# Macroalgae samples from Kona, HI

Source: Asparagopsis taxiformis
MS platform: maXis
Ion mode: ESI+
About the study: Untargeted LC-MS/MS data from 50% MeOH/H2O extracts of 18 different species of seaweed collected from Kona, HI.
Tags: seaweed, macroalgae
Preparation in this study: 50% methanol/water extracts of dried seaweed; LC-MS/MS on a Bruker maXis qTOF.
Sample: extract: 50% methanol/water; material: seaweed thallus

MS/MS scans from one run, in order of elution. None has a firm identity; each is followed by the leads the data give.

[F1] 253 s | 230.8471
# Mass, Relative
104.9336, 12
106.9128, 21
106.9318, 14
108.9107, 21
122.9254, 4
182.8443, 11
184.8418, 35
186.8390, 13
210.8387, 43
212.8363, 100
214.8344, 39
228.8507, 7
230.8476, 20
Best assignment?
Likely inorganic or metal-containing ion.

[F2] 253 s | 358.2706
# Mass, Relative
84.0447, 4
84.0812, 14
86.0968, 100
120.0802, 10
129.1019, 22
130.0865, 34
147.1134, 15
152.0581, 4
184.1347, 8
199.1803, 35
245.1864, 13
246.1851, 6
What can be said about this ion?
Ion C18H36N3O4+, likely [M+H]+ of C18H35N3O4; structure open. This scan alone may not settle the call.
Annotated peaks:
84.0447 C4H6NO+
84.0812 C5H10N+
86.0968 C5H12N+
120.0802 C8H10N+
129.1019 C6H13N2O+
130.0865 C6H12NO2+
147.1134 C6H15N2O2+
199.1803 C11H23N2O+
245.1864 C12H25N2O3+
246.1851 C16H24NO+
Chance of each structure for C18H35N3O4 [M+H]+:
Leu-leu-leu, CC(C)CC(N)C(=O)NC(CC(C)C)C(=O)NC(CC(C)C)C(=O)O 0.12
Ile-Ile-Ile, CCC(C)C(N)C(=O)NC(C(=O)NC(C(=O)O)C(C)CC)C(C)CC 0.03
other 0.85

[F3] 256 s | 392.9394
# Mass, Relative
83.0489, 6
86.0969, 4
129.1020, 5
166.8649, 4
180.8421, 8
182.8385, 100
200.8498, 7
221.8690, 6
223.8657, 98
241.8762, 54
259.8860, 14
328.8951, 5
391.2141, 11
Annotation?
Likely inorganic or metal-containing ion.

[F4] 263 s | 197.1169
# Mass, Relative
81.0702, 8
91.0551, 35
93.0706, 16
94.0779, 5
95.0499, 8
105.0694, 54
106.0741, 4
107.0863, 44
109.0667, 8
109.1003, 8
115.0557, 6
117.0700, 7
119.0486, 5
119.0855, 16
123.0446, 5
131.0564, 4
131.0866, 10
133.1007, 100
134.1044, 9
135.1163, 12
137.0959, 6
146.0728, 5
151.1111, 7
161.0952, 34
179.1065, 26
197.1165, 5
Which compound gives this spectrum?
[M+H]+ of C11H16O3, probably Loliolide, CC1(C)CC(O)CC2(C)OC(=O)C=C12.
Annotated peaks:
81.0702 C6H9+
91.0551 C7H7+
93.0706 C7H9+
95.0499 C6H7O+
105.0694 C8H9+ loss of C3H8O3
107.0863 C8H11+ loss of C3H6O3
117.0700 C9H9+ loss of C2H8O3
119.0486 C8H7O+ loss of C3H10O2
119.0855 C9H11+ loss of C2H6O3
123.0446 C7H7O2+ loss of C4H10O
131.0866 C10H11+ loss of CH6O3
133.1007 C10H13+ loss of CH2O2 + H2O
135.1163 C10H15+ loss of CH2O3
137.0959 C9H13O+ loss of C2H4O2
151.1111 C10H15O+ loss of CH2O2
179.1065 C11H15O2+ loss of H2O
197.1165 C11H17O3+ (precursor)
Chance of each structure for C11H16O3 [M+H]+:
Loliolide, CC1(C)CC(O)CC2(C)OC(=O)C=C12 0.87
other 0.13

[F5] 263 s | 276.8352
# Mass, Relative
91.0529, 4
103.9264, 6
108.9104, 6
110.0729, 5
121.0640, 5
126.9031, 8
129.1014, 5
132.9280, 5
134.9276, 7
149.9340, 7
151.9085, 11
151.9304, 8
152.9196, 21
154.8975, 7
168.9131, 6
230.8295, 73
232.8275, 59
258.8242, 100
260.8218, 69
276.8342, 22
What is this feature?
Likely inorganic or metal-containing ion.

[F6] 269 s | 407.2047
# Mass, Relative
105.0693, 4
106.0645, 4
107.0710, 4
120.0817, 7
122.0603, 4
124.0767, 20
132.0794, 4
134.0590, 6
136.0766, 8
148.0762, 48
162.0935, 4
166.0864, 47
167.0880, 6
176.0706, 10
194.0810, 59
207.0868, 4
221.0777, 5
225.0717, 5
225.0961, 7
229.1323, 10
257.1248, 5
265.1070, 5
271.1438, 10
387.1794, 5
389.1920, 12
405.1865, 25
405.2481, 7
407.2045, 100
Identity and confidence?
Fragments with one fitting formula: 122.0603 C7H8NO+, 107.0710 C4H11O3+. No confident formula. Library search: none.

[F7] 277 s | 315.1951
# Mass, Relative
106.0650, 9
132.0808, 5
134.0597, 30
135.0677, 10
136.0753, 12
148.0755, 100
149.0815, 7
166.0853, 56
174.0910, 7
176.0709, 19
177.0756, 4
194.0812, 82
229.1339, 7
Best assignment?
Tentative composition C20H27O3+. This scan alone may not settle the call. Some main peaks are unassigned, so the spectrum may be mixed.

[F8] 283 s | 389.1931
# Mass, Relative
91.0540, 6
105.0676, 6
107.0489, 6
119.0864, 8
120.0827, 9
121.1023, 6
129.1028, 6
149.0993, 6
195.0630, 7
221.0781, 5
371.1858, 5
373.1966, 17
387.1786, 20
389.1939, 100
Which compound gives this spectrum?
Fragments with one fitting formula: 129.1028 C6H13N2O+, 119.0864 C9H11+, 91.0540 C7H7+. Possible markers: 91.0540 (benzyl or tropylium). No confident formula. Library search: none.

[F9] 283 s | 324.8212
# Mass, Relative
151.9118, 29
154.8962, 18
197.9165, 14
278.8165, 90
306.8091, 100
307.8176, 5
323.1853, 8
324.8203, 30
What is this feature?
Likely inorganic or metal-containing ion.

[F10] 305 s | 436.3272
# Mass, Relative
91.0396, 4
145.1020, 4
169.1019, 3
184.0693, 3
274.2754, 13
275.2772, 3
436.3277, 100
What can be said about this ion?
Neutral losses: C6H10O5 to 274.2754. Formula candidates: C22H46NO7+ (73% of fragment height). If C22H46NO7+: peaks explained: 274.2754 C16H36NO2+, 169.1019 C13H13+, 145.1020 C11H13+, 91.0396 C3H7O3+. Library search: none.

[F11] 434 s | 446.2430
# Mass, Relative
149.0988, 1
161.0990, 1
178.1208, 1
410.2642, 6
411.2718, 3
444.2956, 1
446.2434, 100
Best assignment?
Ion formula C24H38ClNNaO3+; adduct and structure open. This ion alone may not settle the call.

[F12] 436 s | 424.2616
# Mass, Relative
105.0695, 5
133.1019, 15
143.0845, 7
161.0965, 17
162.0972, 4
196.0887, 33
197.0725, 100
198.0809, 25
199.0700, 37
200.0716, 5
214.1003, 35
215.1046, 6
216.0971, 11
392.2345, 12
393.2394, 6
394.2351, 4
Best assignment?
Tentatively CCCCCC(CC=CCCC(=O)NCC(=CCl)C1=C(C)CCC(C)C1=O)OC or a related isomer (C24H38ClNO3, [M+H]+). Class: Prenol lipids.
Annotated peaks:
105.0695 C8H9+
133.1019 C10H13+
161.0965 C11H13O+
196.0887 C11H15ClN+
197.0725 C11H14ClO+
198.0809 C11H15ClO+•
214.1003 C11H17ClNO+
392.2345 C23H35ClNO2+ loss of CH4O
Chance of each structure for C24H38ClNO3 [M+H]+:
CCCCCC(CC=CCCC(=O)NCC(=CCl)C1=C(C)CCC(C)C1=O)OC 0.54
other 0.46

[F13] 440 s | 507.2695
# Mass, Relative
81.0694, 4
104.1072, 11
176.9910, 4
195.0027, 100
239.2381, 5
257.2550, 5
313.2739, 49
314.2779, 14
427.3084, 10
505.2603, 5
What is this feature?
Probably LPG 16:0, C22H45O9P, as [M+Na]+. This ion alone may not settle the call.
Annotated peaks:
81.0694 C6H9+
195.0027 C3H9NaO6P+
239.2381 C16H31O+
313.2739 C19H37O3+

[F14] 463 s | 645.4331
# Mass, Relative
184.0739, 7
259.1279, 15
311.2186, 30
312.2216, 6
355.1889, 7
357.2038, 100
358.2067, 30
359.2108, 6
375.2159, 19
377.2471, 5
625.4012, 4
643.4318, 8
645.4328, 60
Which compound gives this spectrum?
Tentatively CCCCCCCCCCCCC(=O)OC(CO)COC(=O)CCCC=CCC1C(=O)CC(O)C1C=CC(O)CCCCC or a related isomer (C36H62O8, [M+Na]+). Class: Fatty Acyls.
Annotated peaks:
355.1889 C20H28NaO4+
357.2038 C20H30NaO4+
645.4328 C36H62NaO8+ (precursor)

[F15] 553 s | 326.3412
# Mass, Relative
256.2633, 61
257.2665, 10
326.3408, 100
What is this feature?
Ion C21H44NO+, likely [M+H]+ of C21H43NO; structure open.
Annotated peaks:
256.2633 C16H34NO+ loss of C5H10
326.3408 C21H44NO+ (precursor)

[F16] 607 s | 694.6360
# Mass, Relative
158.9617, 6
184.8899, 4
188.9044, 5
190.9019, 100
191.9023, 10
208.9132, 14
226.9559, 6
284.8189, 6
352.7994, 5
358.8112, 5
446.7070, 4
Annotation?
Likely inorganic or metal-containing ion.

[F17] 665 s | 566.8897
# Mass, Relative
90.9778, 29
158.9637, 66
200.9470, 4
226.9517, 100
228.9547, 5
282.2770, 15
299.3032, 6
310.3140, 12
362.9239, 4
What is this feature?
Probably not a sample metabolite as such: salt cluster ion, C8O8F12Na5+.
